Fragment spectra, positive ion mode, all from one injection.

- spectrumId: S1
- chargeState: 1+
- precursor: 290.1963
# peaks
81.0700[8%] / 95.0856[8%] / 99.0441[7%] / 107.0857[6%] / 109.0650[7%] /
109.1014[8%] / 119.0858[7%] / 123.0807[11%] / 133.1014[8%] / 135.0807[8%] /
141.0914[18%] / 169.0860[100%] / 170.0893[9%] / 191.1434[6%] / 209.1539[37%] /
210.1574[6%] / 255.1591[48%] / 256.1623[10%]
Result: C14H28NO5+; most likely C14H24O5 as [M+NH4]+. No structure assigned. Estimated probability 0.80. RT 195 s.
Annotated peaks: 81.0700 C6H9+; 95.0856 C7H11+; 99.0441 C5H7O2+; 107.0857 C8H11+; 109.0650 C7H9O+; 109.1014 C8H13+; 119.0858 C9H11+; 123.0807 C8H11O+; 133.1014 C10H13+; 135.0807 C9H11O+; 141.0914 C8H13O2+; 191.1434 C13H19O+ (CH9NO4 lost); 209.1539 C13H21O2+ (CH7NO3 lost); 255.1591 C14H23O4+ (H2O + NH3 lost)

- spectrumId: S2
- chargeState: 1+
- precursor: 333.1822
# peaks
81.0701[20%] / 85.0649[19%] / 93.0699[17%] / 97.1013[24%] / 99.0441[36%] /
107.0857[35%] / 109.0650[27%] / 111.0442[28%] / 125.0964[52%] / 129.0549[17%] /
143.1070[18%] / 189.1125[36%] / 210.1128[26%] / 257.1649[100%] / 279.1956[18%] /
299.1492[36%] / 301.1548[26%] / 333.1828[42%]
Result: C18H25N2O4+; most likely C18H24N2O4 as [M+H]+. No structure assigned. A better scan would help confirm this. Estimated probability 0.80. RT 209 s.
Annotated peaks: 81.0701 C6H9+; 85.0649 C5H9O+; 93.0699 C7H9+; 97.1013 C7H13+; 99.0441 C5H7O2+; 107.0857 C8H11+; 109.0650 C7H9O+; 111.0442 C6H7O2+; 125.0964 C8H13O+; 129.0549 C6H9O3+; 143.1070 C8H15O2+; 189.1125 C9H17O4+; 210.1128 C11H16NO3+; 257.1649 C16H21N2O+ (C2H4O3 lost); 301.1548 C17H21N2O3+ (CH4O lost); 333.1828 C18H25N2O4+ precursor

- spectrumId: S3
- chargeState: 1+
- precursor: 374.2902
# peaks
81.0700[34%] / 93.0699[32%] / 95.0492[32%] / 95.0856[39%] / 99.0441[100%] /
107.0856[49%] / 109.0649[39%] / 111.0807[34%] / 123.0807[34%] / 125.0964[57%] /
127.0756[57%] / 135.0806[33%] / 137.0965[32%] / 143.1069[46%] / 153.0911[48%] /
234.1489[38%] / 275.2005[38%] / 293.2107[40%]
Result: C20H40NO5+; most likely C20H36O5 as [M+NH4]+. No structure assigned. Estimated probability 0.85. RT 190 s.
Annotated peaks: 81.0700 C6H9+; 93.0699 C7H9+; 95.0492 C6H7O+; 95.0856 C7H11+; 99.0441 C5H7O2+; 107.0856 C8H11+; 109.0649 C7H9O+; 111.0807 C7H11O+; 123.0807 C8H11O+; 125.0964 C8H13O+; 127.0756 C7H11O2+; 135.0806 C9H11O+; 137.0965 C9H13O+; 143.1069 C8H15O2+; 153.0911 C9H13O2+; 275.2005 C18H27O2+ (C2H13NO3 lost); 293.2107 C18H29O3+ (C2H11NO2 lost)

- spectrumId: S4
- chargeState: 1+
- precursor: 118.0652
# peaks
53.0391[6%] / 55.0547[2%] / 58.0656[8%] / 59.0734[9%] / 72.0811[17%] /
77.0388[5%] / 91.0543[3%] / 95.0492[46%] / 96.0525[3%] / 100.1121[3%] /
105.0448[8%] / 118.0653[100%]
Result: The ion is C8H8N+. RT 191 s.

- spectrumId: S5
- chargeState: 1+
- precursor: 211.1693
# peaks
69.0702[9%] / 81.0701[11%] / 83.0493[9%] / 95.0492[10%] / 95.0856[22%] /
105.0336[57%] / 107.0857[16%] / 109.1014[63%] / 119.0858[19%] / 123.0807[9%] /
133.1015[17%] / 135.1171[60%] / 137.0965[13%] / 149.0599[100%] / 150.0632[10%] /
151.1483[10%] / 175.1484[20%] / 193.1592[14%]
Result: C13H23O2+; most likely C13H22O2 as [M+H]+. No structure assigned. Estimated probability 0.98. RT 206 s.
Annotated peaks: 69.0702 C5H9+; 81.0701 C6H9+; 83.0493 C5H7O+; 95.0492 C6H7O+; 95.0856 C7H11+; 107.0857 C8H11+; 109.1014 C8H13+; 123.0807 C8H11O+ (C5H12O lost); 133.1015 C10H13+ (C3H10O2 lost); 135.1171 C10H15+ (C3H8O2 lost); 137.0965 C9H13O+ (C4H10O lost); 151.1483 C11H19+ (C2H4O2 lost); 175.1484 C13H19+ (2 H2O lost); 193.1592 C13H21O+ (H2O lost)

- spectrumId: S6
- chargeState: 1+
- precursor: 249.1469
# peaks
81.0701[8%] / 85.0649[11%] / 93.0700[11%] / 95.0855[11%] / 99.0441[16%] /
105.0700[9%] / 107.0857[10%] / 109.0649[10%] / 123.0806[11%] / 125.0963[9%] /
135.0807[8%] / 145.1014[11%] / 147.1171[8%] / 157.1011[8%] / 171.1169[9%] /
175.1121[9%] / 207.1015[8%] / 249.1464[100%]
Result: Small ions: 171.1169 C13H15+, 157.1011 C12H13+, 147.1171 C11H15+, 145.1014 C11H13+, 135.0807 C9H11O+, 125.0963 C8H13O+, 123.0806 C8H11O+, 109.0649 C7H9O+, 107.0857 C8H11+, 105.0700 C8H9+, 99.0441 C5H7O2+, 95.0855 C7H11+, 93.0700 C7H9+, 85.0649 C5H9O+, 81.0701 C6H9+. No formula scored well. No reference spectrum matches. RT 199 s.

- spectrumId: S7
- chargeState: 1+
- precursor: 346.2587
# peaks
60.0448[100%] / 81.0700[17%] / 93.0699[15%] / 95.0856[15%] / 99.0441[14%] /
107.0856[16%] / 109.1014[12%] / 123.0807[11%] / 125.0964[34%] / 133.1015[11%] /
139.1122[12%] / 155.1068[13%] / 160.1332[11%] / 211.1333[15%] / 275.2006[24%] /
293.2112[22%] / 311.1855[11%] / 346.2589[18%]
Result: Tentative composition C18H36NO5+. A better scan would help confirm this. Estimated probability 0.74. RT 200 s.
Annotated peaks: 81.0700 C6H9+; 93.0699 C7H9+; 95.0856 C7H11+; 99.0441 C5H7O2+; 107.0856 C8H11+; 109.1014 C8H13+; 123.0807 C8H11O+; 125.0964 C8H13O+; 133.1015 C10H13+; 139.1122 C9H15O+; 155.1068 C9H15O2+; 160.1332 C8H18NO2+; 275.2006 C18H27O2+ (H9NO3 lost); 293.2112 C18H29O3+ (2 H2O + NH3 lost); 346.2589 C18H36NO5+ precursor

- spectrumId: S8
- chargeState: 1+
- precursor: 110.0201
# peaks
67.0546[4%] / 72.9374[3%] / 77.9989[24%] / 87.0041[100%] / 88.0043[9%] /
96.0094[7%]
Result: Likely magnesium adduct ion: MgC2H4N3O+. A better scan would help confirm this. Estimated probability 0.89. RT 206 s.

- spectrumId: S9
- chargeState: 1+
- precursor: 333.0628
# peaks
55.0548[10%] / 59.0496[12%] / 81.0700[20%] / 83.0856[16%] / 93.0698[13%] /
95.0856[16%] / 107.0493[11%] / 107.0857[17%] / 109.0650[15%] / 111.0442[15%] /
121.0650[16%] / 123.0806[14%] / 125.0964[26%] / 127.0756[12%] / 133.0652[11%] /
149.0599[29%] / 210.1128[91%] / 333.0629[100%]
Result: Tentative composition C12H14N4NaO4S+. This ion alone may not settle the call. Estimated probability 0.83. RT 204 s.
Annotated peaks: 55.0548 C4H7+; 59.0496 C3H7O+; 81.0700 C6H9+; 83.0856 C6H11+; 93.0698 C7H9+; 95.0856 C7H11+; 107.0493 C7H7O+; 107.0857 C8H11+; 109.0650 C7H9O+; 111.0442 C6H7O2+; 121.0650 C8H9O+; 123.0806 C8H11O+; 125.0964 C8H13O+; 127.0756 C7H11O2+; 133.0652 C9H9O+; 149.0599 C9H9O2+; 333.0629 C12H14N4NaO4S+ precursor

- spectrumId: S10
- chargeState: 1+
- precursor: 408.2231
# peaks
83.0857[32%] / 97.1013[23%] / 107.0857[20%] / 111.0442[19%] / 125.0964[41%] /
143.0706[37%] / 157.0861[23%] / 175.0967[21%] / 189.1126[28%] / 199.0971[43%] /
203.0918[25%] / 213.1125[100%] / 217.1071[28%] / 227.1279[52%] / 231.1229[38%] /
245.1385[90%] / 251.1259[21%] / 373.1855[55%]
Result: Tentative composition C18H34NO9+. RT 208 s.
Annotated peaks: 83.0857 C6H11+; 97.1013 C7H13+; 107.0857 C8H11+; 111.0442 C6H7O2+; 125.0964 C8H13O+; 143.0706 C7H11O3+; 157.0861 C8H13O3+; 175.0967 C8H15O4+; 189.1126 C9H17O4+; 199.0971 C10H15O4+; 203.0918 C9H15O5+; 213.1125 C11H17O4+; 217.1071 C10H17O5+; 227.1279 C12H19O4+; 231.1229 C11H19O5+; 245.1385 C12H21O5+; 373.1855 C18H29O8+ (H2O + NH3 lost)

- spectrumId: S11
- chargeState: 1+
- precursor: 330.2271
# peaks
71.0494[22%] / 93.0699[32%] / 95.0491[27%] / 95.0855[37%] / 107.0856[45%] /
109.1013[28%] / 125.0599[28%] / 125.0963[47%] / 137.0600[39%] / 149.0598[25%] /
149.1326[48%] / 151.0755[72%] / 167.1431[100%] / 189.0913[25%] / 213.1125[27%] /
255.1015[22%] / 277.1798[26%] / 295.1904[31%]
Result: C17H32NO5+; most likely C17H28O5 as [M+NH4]+. No structure assigned. Estimated probability 0.81. RT 195 s.
Annotated peaks: 71.0494 C4H7O+; 93.0699 C7H9+; 95.0491 C6H7O+; 95.0855 C7H11+; 107.0856 C8H11+; 109.1013 C8H13+; 125.0599 C7H9O2+; 125.0963 C8H13O+; 137.0600 C8H9O2+; 149.0598 C9H9O2+; 149.1326 C11H17+; 151.0755 C9H11O2+; 167.1431 C11H19O+; 213.1125 C11H17O4+; 277.1798 C17H25O3+ (2 H2O + NH3 lost); 295.1904 C17H27O4+ (H2O + NH3 lost)

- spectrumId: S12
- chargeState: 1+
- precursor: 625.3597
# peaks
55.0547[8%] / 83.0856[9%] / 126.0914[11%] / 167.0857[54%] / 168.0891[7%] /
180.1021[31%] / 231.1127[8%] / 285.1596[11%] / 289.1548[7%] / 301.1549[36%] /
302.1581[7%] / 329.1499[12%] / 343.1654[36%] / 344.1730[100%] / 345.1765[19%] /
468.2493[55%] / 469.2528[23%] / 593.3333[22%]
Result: Tentative composition C34H49N4O7+. Estimated probability 0.59. RT 203 s.
Annotated peaks: 55.0547 C4H7+; 83.0856 C6H11+; 126.0914 C7H12NO+; 167.0857 C13H11+; 180.1021 C10H14NO2+; 231.1127 C13H15N2O2+; 285.1596 C17H21N2O2+; 289.1548 C16H21N2O3+; 301.1549 C17H21N2O3+; 329.1499 C18H21N2O4+; 343.1654 C19H23N2O4+; 344.1730 C19H24N2O4+•; 468.2493 C26H34N3O5+; 593.3333 C33H45N4O6+ (CH4O lost)

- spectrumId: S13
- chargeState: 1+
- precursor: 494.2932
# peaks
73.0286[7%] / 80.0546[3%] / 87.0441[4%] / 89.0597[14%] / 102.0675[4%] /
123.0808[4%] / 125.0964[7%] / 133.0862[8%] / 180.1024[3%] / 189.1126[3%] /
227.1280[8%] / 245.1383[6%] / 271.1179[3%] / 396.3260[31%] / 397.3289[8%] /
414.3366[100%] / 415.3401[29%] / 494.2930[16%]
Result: C27H44NO5S+; most likely C27H43NO5S as [M+H]+. No structure assigned. Estimated probability 0.71. RT 211 s.
Annotated peaks: 73.0286 C3H5O2+; 123.0808 C8H11O+; 125.0964 C8H13O+; 227.1280 C12H19O4+; 245.1383 C12H21O5+; 396.3260 C27H42NO+ (H2O4S lost); 414.3366 C27H44NO2+ (SO3 lost); 494.2930 C27H44NO5S+ precursor

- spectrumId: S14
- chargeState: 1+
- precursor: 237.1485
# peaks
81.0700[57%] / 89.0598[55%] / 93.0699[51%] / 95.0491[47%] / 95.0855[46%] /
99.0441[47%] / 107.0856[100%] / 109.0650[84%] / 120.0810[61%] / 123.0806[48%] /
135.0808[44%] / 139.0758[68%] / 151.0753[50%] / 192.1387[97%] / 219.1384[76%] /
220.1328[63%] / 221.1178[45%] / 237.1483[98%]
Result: Precursor loses H2O to 219.1384. Small ions: 139.0758 C8H11O2+, 135.0808 C9H11O+, 123.0806 C8H11O+, 109.0650 C7H9O+, 107.0856 C8H11+, 99.0441 C5H7O2+, 95.0855 C7H11+, 95.0491 C6H7O+, 93.0699 C7H9+, 89.0598 C4H9O2+, 81.0700 C6H9+. No formula scored well. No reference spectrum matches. RT 201 s.

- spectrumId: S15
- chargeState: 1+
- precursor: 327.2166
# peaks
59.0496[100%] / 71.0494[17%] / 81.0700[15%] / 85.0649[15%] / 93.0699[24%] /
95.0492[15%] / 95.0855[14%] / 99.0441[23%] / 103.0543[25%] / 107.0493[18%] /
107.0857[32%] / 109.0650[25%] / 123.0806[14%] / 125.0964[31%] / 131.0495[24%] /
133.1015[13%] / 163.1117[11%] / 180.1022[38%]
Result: C18H31O5+; most likely C18H30O5 as [M+H]+. No structure assigned. Estimated probability 0.83. RT 191 s.
Annotated peaks: 59.0496 C3H7O+; 71.0494 C4H7O+; 81.0700 C6H9+; 85.0649 C5H9O+; 93.0699 C7H9+; 95.0492 C6H7O+; 95.0855 C7H11+; 99.0441 C5H7O2+; 103.0543 C8H7+; 107.0493 C7H7O+; 107.0857 C8H11+; 109.0650 C7H9O+; 123.0806 C8H11O+; 125.0964 C8H13O+; 131.0495 C9H7O+; 133.1015 C10H13+; 163.1117 C11H15O+

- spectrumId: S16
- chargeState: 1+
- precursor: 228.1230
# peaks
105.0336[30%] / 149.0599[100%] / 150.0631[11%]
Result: [M+NH4]+ of C11H14O4, probably 2-(2-Hydroxyethoxy)ethyl benzoate, O=C(OCCOCCO)c1ccccc1. Estimated probability 0.82. RT 192 s.
Annotated peaks: 105.0336 C7H5O+ benzoyl; 149.0599 C9H9O2+ (C2H9NO2 lost)
Ranked candidates for C11H14O4 [M+NH4]+: 2-(2-Hydroxyethoxy)ethyl benzoate, O=C(OCCOCCO)c1ccccc1: 0.82; other: 0.18

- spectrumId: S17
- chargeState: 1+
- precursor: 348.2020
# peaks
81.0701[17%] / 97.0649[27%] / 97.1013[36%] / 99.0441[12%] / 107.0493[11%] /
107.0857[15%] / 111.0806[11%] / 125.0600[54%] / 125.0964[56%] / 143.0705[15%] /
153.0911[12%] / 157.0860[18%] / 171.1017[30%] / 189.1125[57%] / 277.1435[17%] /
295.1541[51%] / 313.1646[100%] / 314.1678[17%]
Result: Tentative composition C16H30NO7+. RT 208 s.
Annotated peaks: 81.0701 C6H9+; 97.0649 C6H9O+; 97.1013 C7H13+; 99.0441 C5H7O2+; 107.0493 C7H7O+; 107.0857 C8H11+; 111.0806 C7H11O+; 125.0600 C7H9O2+; 125.0964 C8H13O+; 143.0705 C7H11O3+; 153.0911 C9H13O2+; 157.0860 C8H13O3+; 171.1017 C9H15O3+; 189.1125 C9H17O4+; 277.1435 C16H21O4+ (H9NO3 lost); 295.1541 C16H23O5+ (2 H2O + NH3 lost); 313.1646 C16H25O6+ (H2O + NH3 lost)

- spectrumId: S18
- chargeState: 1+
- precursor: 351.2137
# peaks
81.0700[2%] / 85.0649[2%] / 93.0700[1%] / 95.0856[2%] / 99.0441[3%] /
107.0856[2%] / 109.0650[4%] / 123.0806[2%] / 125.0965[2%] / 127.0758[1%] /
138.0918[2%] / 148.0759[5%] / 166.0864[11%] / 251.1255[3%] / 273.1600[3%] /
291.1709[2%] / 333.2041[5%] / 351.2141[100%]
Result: Tentative composition C18H32NaO5+. Estimated probability 0.63. RT 192 s.
Annotated peaks: 81.0700 C6H9+; 85.0649 C5H9O+; 93.0700 C7H9+; 95.0856 C7H11+; 99.0441 C5H7O2+; 107.0856 C8H11+; 109.0650 C7H9O+; 123.0806 C8H11O+; 125.0965 C8H13O+; 127.0758 C7H11O2+; 251.1255 C12H20NaO4+; 333.2041 C18H30NaO4+ (H2O lost); 351.2141 C18H32NaO5+ precursor

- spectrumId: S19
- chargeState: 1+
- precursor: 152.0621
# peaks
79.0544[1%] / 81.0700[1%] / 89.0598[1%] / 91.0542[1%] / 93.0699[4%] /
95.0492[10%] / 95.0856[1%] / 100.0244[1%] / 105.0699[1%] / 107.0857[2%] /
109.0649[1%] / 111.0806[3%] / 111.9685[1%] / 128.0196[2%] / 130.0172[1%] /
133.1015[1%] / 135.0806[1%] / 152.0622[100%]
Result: Small ions: 89.0598 C4H9O2+. No formula scored well. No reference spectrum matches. RT 205 s.

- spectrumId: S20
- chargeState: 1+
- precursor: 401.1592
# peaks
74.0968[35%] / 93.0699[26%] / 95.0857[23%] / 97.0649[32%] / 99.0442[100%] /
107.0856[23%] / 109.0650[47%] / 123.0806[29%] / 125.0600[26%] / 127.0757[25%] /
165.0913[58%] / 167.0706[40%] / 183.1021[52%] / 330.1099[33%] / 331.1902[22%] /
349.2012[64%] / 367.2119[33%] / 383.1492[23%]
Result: Tentative composition C22H25O7+. Estimated probability 0.57. RT 208 s.
Annotated peaks: 93.0699 C7H9+; 95.0857 C7H11+; 97.0649 C6H9O+; 99.0442 C5H7O2+; 107.0856 C8H11+; 109.0650 C7H9O+; 123.0806 C8H11O+; 125.0600 C7H9O2+; 127.0757 C7H11O2+; 165.0913 C10H13O2+; 167.0706 C9H11O3+; 183.1021 C10H15O3+; 330.1099 C18H18O6+•; 383.1492 C22H23O6+ (H2O lost)

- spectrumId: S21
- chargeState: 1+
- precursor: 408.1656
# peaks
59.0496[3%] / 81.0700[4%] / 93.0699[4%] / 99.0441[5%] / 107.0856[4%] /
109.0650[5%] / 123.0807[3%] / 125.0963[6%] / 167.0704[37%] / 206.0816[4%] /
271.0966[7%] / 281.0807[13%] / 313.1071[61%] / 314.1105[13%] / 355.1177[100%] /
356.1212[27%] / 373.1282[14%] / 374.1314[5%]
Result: [M+NH4]+ of C20H22O8; best candidate, uncertain: COc1cc(CCC(=O)O)cc(-c2cc(CCC(=O)O)cc(OC)c2O)c1O. Estimated probability 0.60. RT 197 s.
Annotated peaks: 99.0441 C5H7O2+; 109.0650 C7H9O+; 125.0963 C8H13O+; 167.0704 C9H11O3+; 206.0816 C11H12NO3+; 271.0966 C16H15O4+; 281.0807 C17H13O4+; 313.1071 C18H17O5+ (C2H9NO3 lost); 355.1177 C20H19O6+ (2 H2O + NH3 lost); 373.1282 C20H21O7+ (H2O + NH3 lost)
Ranked candidates for C20H22O8 [M+NH4]+: COc1cc(CCC(=O)O)cc(-c2cc(CCC(=O)O)cc(OC)c2O)c1O: 0.60; other: 0.40

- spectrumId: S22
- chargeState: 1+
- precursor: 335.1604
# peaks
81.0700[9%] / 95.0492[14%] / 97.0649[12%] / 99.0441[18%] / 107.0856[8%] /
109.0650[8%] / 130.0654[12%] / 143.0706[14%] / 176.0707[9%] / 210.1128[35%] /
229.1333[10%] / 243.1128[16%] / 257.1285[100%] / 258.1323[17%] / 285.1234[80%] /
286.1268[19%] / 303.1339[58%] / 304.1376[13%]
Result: C17H23N2O5+; most likely C17H22N2O5 as [M+H]+. No structure assigned. Estimated probability 0.83. RT 195 s.
Annotated peaks: 81.0700 C6H9+; 95.0492 C6H7O+; 97.0649 C6H9O+; 99.0441 C5H7O2+; 107.0856 C8H11+; 109.0650 C7H9O+; 130.0654 C9H8N+; 143.0706 C7H11O3+; 176.0707 C10H10NO2+; 210.1128 C11H16NO3+; 229.1333 C14H17N2O+; 243.1128 C14H15N2O2+ (C3H8O3 lost); 257.1285 C15H17N2O2+ (C2H6O3 lost); 285.1234 C16H17N2O3+ (CH6O2 lost); 303.1339 C16H19N2O4+ (CH4O lost)

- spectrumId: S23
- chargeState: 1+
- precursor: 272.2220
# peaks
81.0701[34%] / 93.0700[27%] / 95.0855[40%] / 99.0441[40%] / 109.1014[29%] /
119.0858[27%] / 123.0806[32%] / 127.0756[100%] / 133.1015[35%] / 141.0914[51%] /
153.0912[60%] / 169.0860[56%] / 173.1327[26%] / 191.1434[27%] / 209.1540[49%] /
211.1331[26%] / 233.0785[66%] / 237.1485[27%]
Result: C15H30NO3+; most likely C15H26O3 as [M+NH4]+. No structure assigned. A better scan would help confirm this. Estimated probability 0.80. RT 194 s.
Annotated peaks: 81.0701 C6H9+; 93.0700 C7H9+; 95.0855 C7H11+; 99.0441 C5H7O2+; 109.1014 C8H13+; 119.0858 C9H11+; 123.0806 C8H11O+; 127.0756 C7H11O2+; 133.1015 C10H13+; 141.0914 C8H13O2+; 173.1327 C13H17+ (C2H13NO3 lost); 191.1434 C13H19O+ (C2H11NO2 lost); 209.1540 C13H21O2+ (C2H9NO lost)

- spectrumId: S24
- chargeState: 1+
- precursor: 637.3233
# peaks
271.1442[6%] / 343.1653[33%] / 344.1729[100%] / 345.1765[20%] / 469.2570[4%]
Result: C34H45N4O8+; most likely C17H22N2O4 as [2M+H]+. No structure assigned. This ion alone may not settle the call. Estimated probability 0.77. RT 191 s.
Annotated peaks: 271.1442 C16H19N2O2+; 343.1653 C19H23N2O4+; 344.1729 C19H24N2O4+•

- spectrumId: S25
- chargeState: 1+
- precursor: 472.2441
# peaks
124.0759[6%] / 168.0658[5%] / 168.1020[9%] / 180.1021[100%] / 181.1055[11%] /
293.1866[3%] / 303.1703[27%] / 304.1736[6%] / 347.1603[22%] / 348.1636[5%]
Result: Tentative composition C25H34N3O6+. A better scan would help confirm this. Estimated probability 0.78. RT 203 s.
Annotated peaks: 124.0759 C7H10NO+; 168.0658 C8H10NO3+; 168.1020 C9H14NO2+; 180.1021 C10H14NO2+; 303.1703 C17H23N2O3+; 347.1603 C18H23N2O5+

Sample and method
Organism or sample type: Homo sapiens
MS platform: Q Exactive
Study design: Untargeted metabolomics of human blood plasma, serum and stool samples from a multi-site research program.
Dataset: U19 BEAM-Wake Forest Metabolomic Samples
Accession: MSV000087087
